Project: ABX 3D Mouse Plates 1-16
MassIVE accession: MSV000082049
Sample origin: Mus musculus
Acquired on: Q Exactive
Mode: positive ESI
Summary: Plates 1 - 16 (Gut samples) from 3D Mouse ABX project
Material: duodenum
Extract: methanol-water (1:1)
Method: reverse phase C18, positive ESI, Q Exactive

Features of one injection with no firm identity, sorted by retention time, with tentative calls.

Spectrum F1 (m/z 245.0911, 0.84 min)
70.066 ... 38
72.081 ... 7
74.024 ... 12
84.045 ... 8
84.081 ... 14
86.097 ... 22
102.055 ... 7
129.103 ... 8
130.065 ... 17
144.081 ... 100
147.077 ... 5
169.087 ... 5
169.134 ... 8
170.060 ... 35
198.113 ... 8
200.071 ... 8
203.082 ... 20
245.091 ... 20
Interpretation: Best ion formula, uncertain: C13H13N2O3+. This scan alone may not settle the call. Estimated probability 0.68.
Chance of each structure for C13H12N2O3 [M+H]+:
- 2-[2-(1H-indol-3-yl)-4-oxoazetidin-1-yl]acetic acid, O=C(O)CN1C(=O)CC1c1c[nH]c2ccccc12, p=0.08
- O=Cn1c2c(c3ccccc31)CC(C(=O)O)NC2, p=0.06
- other, p=0.86
Assigned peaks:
- 70.066 C4H8N+
- 74.024 C2H4NO2+
- 84.045 C4H6NO+
- 102.055 C4H8NO2+
- 130.065 C9H8N+
- 144.081 C10H10N+
- 170.060 C11H8NO+ (loss of C2H5NO2)
- 200.071 C12H10NO2+ (loss of CH3NO)
- 203.082 C11H11N2O2+ (loss of C2H2O)
- 245.091 precursor

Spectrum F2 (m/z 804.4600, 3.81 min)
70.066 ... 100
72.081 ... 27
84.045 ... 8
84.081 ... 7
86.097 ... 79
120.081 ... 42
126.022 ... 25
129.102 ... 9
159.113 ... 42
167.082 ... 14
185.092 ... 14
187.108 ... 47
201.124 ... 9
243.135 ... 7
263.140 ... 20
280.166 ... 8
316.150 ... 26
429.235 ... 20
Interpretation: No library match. Formula: undetermined. Low-mass fragments fit 167.082 C8H11N2O2+, 159.113 C7H15N2O2+, 120.081 C8H10N+, 86.097 C5H12N+, 84.081 C5H10N+, 84.045 C4H6NO+, 72.081 C4H10N+, 70.066 C4H8N+. Commonly read as 120.081 (phenylalanine immonium), 86.097 (leucine or isoleucine immonium), 70.066 (proline immonium), though other structures fit.

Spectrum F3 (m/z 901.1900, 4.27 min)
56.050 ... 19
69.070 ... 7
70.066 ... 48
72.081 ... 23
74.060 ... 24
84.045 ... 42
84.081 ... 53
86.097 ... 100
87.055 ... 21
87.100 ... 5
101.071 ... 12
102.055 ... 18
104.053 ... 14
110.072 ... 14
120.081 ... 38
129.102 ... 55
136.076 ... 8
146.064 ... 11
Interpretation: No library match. Formula: undetermined. Low-mass fragments fit 136.076 C8H10NO+, 120.081 C8H10N+, 110.072 C5H8N3+, 102.055 C4H8NO2+, 101.071 C4H9N2O+, 87.055 C3H7N2O+, 86.097 C5H12N+, 84.081 C5H10N+, 84.045 C4H6NO+, 74.060 C3H8NO+, 72.081 C4H10N+, 70.066 C4H8N+, 69.070 C5H9+, 56.050 C3H6N+. Commonly read as 120.081 (phenylalanine immonium), 86.097 (leucine or isoleucine immonium), 84.081 (lysine or pipecolate immonium), though other structures fit.

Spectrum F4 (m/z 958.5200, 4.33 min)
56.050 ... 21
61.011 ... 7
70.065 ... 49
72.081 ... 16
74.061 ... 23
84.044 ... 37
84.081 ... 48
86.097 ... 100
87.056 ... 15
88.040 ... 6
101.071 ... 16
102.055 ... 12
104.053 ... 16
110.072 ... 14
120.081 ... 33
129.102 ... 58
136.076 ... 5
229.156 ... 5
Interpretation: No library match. Formula: undetermined. Low-mass fragments fit 136.076 C8H10NO+, 120.081 C8H10N+, 110.072 C5H8N3+, 102.055 C4H8NO2+, 101.071 C4H9N2O+, 88.040 C3H6NO2+, 87.056 C3H7N2O+, 86.097 C5H12N+, 84.081 C5H10N+, 84.044 C4H6NO+, 74.061 C3H8NO+, 72.081 C4H10N+, 70.065 C4H8N+, 56.050 C3H6N+. Commonly read as 120.081 (phenylalanine immonium), 86.097 (leucine or isoleucine immonium), 84.081 (lysine or pipecolate immonium), though other structures fit.

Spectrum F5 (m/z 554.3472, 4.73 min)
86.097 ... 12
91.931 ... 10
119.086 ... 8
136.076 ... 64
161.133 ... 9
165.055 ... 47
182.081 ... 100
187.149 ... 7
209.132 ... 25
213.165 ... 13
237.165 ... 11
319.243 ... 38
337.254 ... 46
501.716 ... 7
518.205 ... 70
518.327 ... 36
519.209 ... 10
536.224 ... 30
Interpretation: [M+H-H2O]+ of C33H49NO7; a weak lead is Tyr-CA, CC(CCC(=O)NC(Cc1ccc(O)cc1)C(=O)O)C1CCC2C3C(O)CC4CC(O)CCC4(C)C3CC(O)C12C or something close to it. This ion alone may not settle the call. Estimated probability 0.50.
Assigned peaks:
- 86.097 C5H12N+
- 119.086 C9H11+
- 136.076 C8H10NO+
- 161.133 C12H17+
- 165.055 C9H9O3+
- 182.081 C9H12NO3+
- 187.149 C14H19+
- 209.132 C16H17+
- 213.165 C16H21+
- 237.165 C18H21+
- 319.243 C24H31+
- 337.254 C24H33O+
- 518.327 C33H44NO4+ (loss of 2 H2O)

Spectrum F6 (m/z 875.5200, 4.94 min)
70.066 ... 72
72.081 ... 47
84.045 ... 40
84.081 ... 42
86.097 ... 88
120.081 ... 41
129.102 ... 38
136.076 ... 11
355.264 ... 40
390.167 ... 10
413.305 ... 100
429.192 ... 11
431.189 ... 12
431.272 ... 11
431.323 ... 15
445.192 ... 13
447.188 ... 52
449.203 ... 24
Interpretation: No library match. Formula: undetermined. Low-mass fragments fit 136.076 C8H10NO+, 120.081 C8H10N+, 86.097 C5H12N+, 84.081 C5H10N+, 84.045 C4H6NO+, 72.081 C4H10N+, 70.066 C4H8N+. Commonly read as 120.081 (phenylalanine immonium), 86.097 (leucine or isoleucine immonium), 84.081 (lysine or pipecolate immonium), though other structures fit.

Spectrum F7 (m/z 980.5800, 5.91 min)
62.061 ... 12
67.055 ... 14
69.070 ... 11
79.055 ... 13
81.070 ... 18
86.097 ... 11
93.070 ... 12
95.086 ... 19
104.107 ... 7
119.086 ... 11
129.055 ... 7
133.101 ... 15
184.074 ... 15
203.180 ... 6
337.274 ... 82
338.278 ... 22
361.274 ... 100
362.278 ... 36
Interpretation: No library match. Formula: undetermined. Low-mass fragments fit 133.101 C10H13+, 129.055 C6H9O3+, 119.086 C9H11+, 104.107 C5H14NO+, 95.086 C7H11+, 93.070 C7H9+, 86.097 C5H12N+, 81.070 C6H9+, 79.055 C6H7+, 69.070 C5H9+, 67.055 C5H7+, 62.061 C2H8NO+.

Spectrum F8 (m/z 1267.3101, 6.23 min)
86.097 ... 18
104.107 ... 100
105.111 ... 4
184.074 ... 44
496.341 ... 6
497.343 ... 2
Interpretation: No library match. Formula: undetermined. Low-mass fragments fit 104.107 C5H14NO+, 86.097 C5H12N+. Commonly read as 104.107 (choline), though other structures fit.
